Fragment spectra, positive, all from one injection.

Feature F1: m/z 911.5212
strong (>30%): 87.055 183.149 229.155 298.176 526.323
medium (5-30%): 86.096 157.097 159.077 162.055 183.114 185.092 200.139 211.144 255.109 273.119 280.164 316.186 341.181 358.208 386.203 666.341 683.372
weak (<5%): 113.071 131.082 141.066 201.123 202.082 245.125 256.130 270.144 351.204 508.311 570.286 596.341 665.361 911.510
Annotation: Low-mass fragments fit 159.077 C6H11N2O3+, 157.097 C7H13N2O2+, 87.055 C3H7N2O+, 86.096 C5H12N+. Retention time: 2.8 min.

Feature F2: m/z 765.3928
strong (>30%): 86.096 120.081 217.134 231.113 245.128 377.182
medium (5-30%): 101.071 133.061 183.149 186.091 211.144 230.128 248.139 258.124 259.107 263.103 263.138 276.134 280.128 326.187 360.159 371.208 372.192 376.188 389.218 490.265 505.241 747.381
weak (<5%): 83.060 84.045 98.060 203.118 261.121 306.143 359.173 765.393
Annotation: Ion C38H53N8O9+, likely [M+H]+ of C38H52N8O9; structure open. Likely class: Polypeptides. Retention time: 2.9 min.
Fragment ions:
86.096 C5H12N+
101.071 C4H9N2O+
120.081 C8H10N+
133.061 C4H9N2O3+
183.149 C10H19N2O+
186.091 C12H12NO+
203.118 C12H15N2O+
211.144 C11H19N2O2+
217.134 C13H17N2O+
230.128 C13H16N3O+
231.113 C13H15N2O2+
245.128 C14H17N2O2+
248.139 C13H18N3O2+
258.124 C14H16N3O2+
259.107 C14H15N2O3+
263.103 C13H15N2O4+
263.138 C14H19N2O3+
276.134 C14H18N3O3+
280.128 C13H18N3O4+
326.187 C19H24N3O2+
490.265 C24H36N5O6+
747.381 C38H51N8O8+ (loss of H2O)
765.393 C38H53N8O9+ (precursor)

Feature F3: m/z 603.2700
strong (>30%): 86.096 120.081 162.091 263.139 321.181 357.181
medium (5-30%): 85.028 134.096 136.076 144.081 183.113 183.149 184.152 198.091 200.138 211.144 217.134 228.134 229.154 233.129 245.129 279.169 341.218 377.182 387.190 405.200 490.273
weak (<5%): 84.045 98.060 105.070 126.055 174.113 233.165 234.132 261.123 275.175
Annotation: Tentative formulas, best first: C34H39N2O8+, score 0.09. Low-mass fragments fit 144.081 C10H10N+, 134.096 C9H12N+, 120.081 C8H10N+, 86.096 C5H12N+, 85.028 C4H5O2+. Possible markers: 120.081 (phenylalanine immonium), 86.096 (leucine or isoleucine immonium). Retention time: 2.9 min.

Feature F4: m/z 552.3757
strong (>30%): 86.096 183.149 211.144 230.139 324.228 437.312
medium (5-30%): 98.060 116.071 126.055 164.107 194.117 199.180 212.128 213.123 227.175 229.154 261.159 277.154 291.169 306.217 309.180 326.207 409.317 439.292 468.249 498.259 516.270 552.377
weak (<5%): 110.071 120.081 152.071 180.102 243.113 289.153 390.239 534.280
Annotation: Ion C28H50N5O6+, likely [M+H]+ of C28H49N5O6; structure open. A better scan would help confirm this. Retention time: 2.9 min.
Chance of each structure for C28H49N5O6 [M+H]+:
CC(C)CC(N)C(=O)N1CCCC1C(=O)NC(CC(C)C)C(=O)N1CCCC1C(=O)NC(CC(C)C)C(=O)O: 0.24
CCC(C)C(N)C(=O)N1CCCC1C(=O)NC(C(=O)N1CCCC1C(=O)NC(C(=O)O)C(C)CC)C(C)CC (in silico): 0.08
something else: 0.68
Fragment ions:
86.096 C5H12N+
98.060 C5H8NO+
116.071 C5H10NO2+
126.055 C6H8NO2+
164.107 C10H14NO+
183.149 C10H19N2O+
194.117 C11H16NO2+
199.180 C11H23N2O+
211.144 C11H19N2O2+
212.128 C11H18NO3+
213.123 C10H17N2O3+
227.175 C12H23N2O2+
229.154 C11H21N2O3+
230.139 C11H20NO4+
261.159 C15H21N2O2+
277.154 C15H21N2O3+
291.169 C16H23N2O3+
306.217 C17H28N3O2+
309.180 C16H25N2O4+
324.228 C17H30N3O3+
326.207 C16H28N3O4+
409.317 C22H41N4O3+
437.312 C23H41N4O4+
439.292 C22H39N4O5+
552.377 C28H50N5O6+ (precursor)

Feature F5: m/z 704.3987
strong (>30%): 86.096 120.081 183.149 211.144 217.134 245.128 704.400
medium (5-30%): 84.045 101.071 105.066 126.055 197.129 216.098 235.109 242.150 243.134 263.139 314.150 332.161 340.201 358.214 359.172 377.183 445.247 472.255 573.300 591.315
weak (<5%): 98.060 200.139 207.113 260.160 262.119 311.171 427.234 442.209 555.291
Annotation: Low-mass fragments fit 126.055 C6H8NO2+, 120.081 C8H10N+, 105.066 C3H9N2O2+, 101.071 C4H9N2O+, 98.060 C5H8NO+, 86.096 C5H12N+, 84.045 C4H6NO+. Possible markers: 120.081 (phenylalanine immonium), 86.096 (leucine or isoleucine immonium). Retention time: 2.9 min.

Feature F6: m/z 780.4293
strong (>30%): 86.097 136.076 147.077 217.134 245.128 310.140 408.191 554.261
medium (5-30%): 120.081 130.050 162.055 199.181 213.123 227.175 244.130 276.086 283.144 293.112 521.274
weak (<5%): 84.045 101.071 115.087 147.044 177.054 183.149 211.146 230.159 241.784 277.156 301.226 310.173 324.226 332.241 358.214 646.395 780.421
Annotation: Low-mass fragments fit 147.077 C5H11N2O3+, 136.076 C8H10NO+, 130.050 C5H8NO3+, 120.081 C8H10N+, 86.097 C5H12N+. Possible markers: 136.076 (tyrosine immonium), 120.081 (phenylalanine immonium), 86.097 (leucine or isoleucine immonium). Retention time: 2.9 min.

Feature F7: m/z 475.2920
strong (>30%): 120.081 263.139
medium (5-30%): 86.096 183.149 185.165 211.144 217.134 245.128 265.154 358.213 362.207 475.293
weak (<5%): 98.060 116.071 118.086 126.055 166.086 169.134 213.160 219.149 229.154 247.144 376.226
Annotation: Tentative composition C25H39N4O5+. Retention time: 2.9 min.
Fragment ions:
86.096 C5H12N+
120.081 C8H10N+
183.149 C10H19N2O+
185.165 C10H21N2O+
211.144 C11H19N2O2+
213.160 C11H21N2O2+
217.134 C13H17N2O+
245.128 C14H17N2O2+
263.139 C14H19N2O3+
265.154 C14H21N2O3+
358.213 C20H28N3O3+
362.207 C19H28N3O4+
475.293 C25H39N4O5+ (precursor)

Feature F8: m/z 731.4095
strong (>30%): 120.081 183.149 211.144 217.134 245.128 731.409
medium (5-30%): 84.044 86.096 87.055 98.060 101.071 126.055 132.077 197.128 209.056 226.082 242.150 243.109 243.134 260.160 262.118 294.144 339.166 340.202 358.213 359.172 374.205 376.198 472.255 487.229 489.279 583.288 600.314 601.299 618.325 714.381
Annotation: Ion C35H55N8O9+, likely [M+H]+ of C35H54N8O9; structure open. Likely class: Polypeptides. Retention time: 2.8 min.
Chance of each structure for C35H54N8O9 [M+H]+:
CC(C)CC(N)C(=O)N1CCCC1C(=O)NC(Cc1ccccc1)C(=O)NC(CC(N)=O)C(=O)NC(CCC(N)=O)C(=O)NC(CC(C)C)C(=O)O: 0.16
something else: 0.84
Fragment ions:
84.044 C4H6NO+
86.096 C5H12N+
87.055 C3H7N2O+
98.060 C5H8NO+
101.071 C4H9N2O+
120.081 C8H10N+
126.055 C6H8NO2+
132.077 C4H10N3O2+
183.149 C10H19N2O+
197.128 C10H17N2O2+
211.144 C11H19N2O2+
217.134 C13H17N2O+
242.150 C11H20N3O3+
243.134 C11H19N2O4+
245.128 C14H17N2O2+
260.160 C11H22N3O4+
262.118 C13H16N3O3+
294.144 C14H20N3O4+
340.202 C20H26N3O2+
358.213 C20H28N3O3+
374.205 C15H28N5O6+
487.229 C23H31N6O6+
601.299 C29H41N6O8+
618.325 C29H44N7O8+
714.381 C35H52N7O9+ (loss of NH3)
731.409 C35H55N8O9+ (precursor)

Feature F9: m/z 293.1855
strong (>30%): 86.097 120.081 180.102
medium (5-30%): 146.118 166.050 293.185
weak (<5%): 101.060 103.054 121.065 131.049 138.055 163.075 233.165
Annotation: Likely COC(=O)C(Cc1ccccc1)NC(=O)C(N)CC(C)C or a close isomer (C16H24N2O3, [M+H]+). Likely class: Carboxylic acids and derivatives. Retention time: 2.8 min.
Chance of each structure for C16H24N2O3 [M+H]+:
COC(=O)C(Cc1ccccc1)NC(=O)C(N)CC(C)C: 0.70
something else: 0.30
Fragment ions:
86.097 C5H12N+
120.081 C8H10N+
146.118 C7H16NO2+
166.050 C8H8NO3+
180.102 C10H14NO2+
233.165 C14H21N2O+ (loss of C2H4O2)
293.185 C16H25N2O3+ (precursor)

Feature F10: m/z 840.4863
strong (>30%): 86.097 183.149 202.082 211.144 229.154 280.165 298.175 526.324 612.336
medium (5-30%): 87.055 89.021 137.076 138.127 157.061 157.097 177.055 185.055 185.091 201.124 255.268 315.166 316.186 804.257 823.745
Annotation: Ion C38H66N9O12+, likely [M+H]+ of C38H65N9O12; structure open. Retention time: 2.9 min.
Fragment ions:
86.097 C5H12N+
87.055 C3H7N2O+
138.127 C9H16N+
157.061 C6H9N2O3+
157.097 C7H13N2O2+
177.055 C10H9O3+
183.149 C10H19N2O+
185.055 C7H9N2O4+
185.091 C8H13N2O3+
201.124 C9H17N2O3+
202.082 C7H12N3O4+
211.144 C11H19N2O2+
229.154 C11H21N2O3+
255.268 C17H35O+
280.165 C14H22N3O3+
298.175 C14H24N3O4+
316.186 C14H26N3O5+

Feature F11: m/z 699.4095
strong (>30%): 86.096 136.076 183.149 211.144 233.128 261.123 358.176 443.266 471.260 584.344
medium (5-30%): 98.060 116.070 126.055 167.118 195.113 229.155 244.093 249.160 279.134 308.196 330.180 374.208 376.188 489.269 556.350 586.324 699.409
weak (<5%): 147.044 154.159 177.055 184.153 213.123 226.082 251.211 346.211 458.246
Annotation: Low-mass fragments fit 167.118 C9H15N2O+, 136.076 C8H10NO+, 116.070 C5H10NO2+, 98.060 C5H8NO+, 86.096 C5H12N+. Possible markers: 136.076 (tyrosine immonium), 86.096 (leucine or isoleucine immonium). Retention time: 2.9 min.

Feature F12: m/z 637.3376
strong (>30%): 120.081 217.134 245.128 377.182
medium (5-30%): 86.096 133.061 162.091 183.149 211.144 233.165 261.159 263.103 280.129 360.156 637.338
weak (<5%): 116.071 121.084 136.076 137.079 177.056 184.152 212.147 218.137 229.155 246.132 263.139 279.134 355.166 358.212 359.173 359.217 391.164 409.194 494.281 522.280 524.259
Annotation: Low-mass fragments fit 120.081 C8H10N+, 86.096 C5H12N+. Possible markers: 120.081 (phenylalanine immonium), 86.096 (leucine or isoleucine immonium). Retention time: 2.9 min.

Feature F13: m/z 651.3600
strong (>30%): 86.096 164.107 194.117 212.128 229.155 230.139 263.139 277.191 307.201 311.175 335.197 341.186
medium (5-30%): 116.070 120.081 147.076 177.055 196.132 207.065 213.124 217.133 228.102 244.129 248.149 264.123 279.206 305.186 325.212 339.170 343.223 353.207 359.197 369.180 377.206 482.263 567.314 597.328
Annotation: Ion C32H51N4O10+, likely [M+H]+ of C32H50N4O10; structure open. A better scan would help confirm this. Retention time: 2.9 min.
Fragment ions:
86.096 C5H12N+
116.070 C5H10NO2+
120.081 C8H10N+
147.076 C5H11N2O3+
164.107 C10H14NO+
177.055 C10H9O3+
194.117 C11H16NO2+
196.132 C11H18NO2+
207.065 C11H11O4+
212.128 C11H18NO3+
213.124 C10H17N2O3+
217.133 C13H17N2O+
228.102 C14H14NO2+
229.155 C11H21N2O3+
230.139 C11H20NO4+
244.129 C10H18N3O4+
248.149 C11H22NO5+
263.139 C14H19N2O3+
264.123 C14H18NO4+
277.191 C16H25N2O2+
279.206 C16H27N2O2+
305.186 C17H25N2O3+
307.201 C17H27N2O3+
311.175 C19H23N2O2+
325.212 C17H29N2O4+
335.197 C18H27N2O4+
339.170 C20H23N2O3+
341.186 C20H25N2O3+
343.223 C17H31N2O5+
353.207 C18H29N2O5+
359.197 C20H27N2O4+
369.180 C21H25N2O4+
377.206 C20H29N2O5+
482.263 C24H38N2O8+•
567.314 C30H47O10+ (loss of C2H4N4)
597.328 C32H45N4O7+ (loss of 3 H2O)

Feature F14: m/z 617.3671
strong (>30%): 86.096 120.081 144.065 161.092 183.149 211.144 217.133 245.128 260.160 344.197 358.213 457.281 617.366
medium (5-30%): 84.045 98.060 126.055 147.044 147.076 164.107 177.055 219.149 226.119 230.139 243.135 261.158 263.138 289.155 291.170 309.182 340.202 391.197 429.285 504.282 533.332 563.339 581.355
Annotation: Tentative composition C31H49N6O7+. A better scan would help confirm this. Retention time: 2.8 min.
Fragment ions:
84.045 C4H6NO+
86.096 C5H12N+
98.060 C5H8NO+
120.081 C8H10N+
126.055 C6H8NO2+
144.065 C6H10NO3+
147.044 C9H7O2+
147.076 C5H11N2O3+
161.092 C6H13N2O3+
164.107 C10H14NO+
177.055 C10H9O3+
183.149 C10H19N2O+
211.144 C11H19N2O2+
217.133 C13H17N2O+
219.149 C13H19N2O+
226.119 C10H16N3O3+
245.128 C14H17N2O2+
260.160 C11H22N3O4+
263.138 C14H19N2O3+
289.155 C16H21N2O3+
291.170 C16H23N2O3+
340.202 C20H26N3O2+
344.197 C19H26N3O3+
358.213 C20H28N3O3+
391.197 C19H27N4O5+
457.281 C25H37N4O4+
504.282 C25H38N5O6+
533.332 C28H45N4O6+ (loss of C3H4N2O)
617.366 C31H49N6O7+ (precursor)

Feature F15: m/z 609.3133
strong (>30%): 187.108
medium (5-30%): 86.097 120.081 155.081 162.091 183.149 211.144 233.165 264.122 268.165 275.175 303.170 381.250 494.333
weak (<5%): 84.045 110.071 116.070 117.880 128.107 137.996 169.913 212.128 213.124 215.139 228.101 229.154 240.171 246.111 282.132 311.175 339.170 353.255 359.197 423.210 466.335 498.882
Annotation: Ion C29H45N4O10+, likely [M+H]+ of C29H44N4O10; structure open. Retention time: 2.9 min.
Fragment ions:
86.097 C5H12N+
120.081 C8H10N+
155.081 C7H11N2O2+
162.091 C10H12NO+
183.149 C10H19N2O+
187.108 C8H15N2O3+
211.144 C11H19N2O2+
213.124 C10H17N2O3+
215.139 C10H19N2O3+
233.165 C14H21N2O+
264.122 C14H18NO4+
268.165 C13H22N3O3+
275.175 C16H23N2O2+
303.170 C17H23N2O3+
311.175 C19H23N2O2+
359.197 C20H27N2O4+

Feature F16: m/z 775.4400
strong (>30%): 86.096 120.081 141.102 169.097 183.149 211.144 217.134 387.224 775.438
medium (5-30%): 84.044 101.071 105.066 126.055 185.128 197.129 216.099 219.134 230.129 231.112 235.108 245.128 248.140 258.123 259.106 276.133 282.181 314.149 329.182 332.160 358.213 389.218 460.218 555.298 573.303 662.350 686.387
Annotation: Low-mass fragments fit 120.081 C8H10N+, 105.066 C3H9N2O2+, 101.071 C4H9N2O+, 86.096 C5H12N+, 84.044 C4H6NO+. Possible markers: 120.081 (phenylalanine immonium), 86.096 (leucine or isoleucine immonium). Retention time: 2.9 min.

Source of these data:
Species: Zea mays
MS platform: Q-Exactive
Preparation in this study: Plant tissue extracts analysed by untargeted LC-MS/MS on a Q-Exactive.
Run details: material: seed; treatment: uninoculated control; time: time point T2
Dataset: Corn Time Laps II
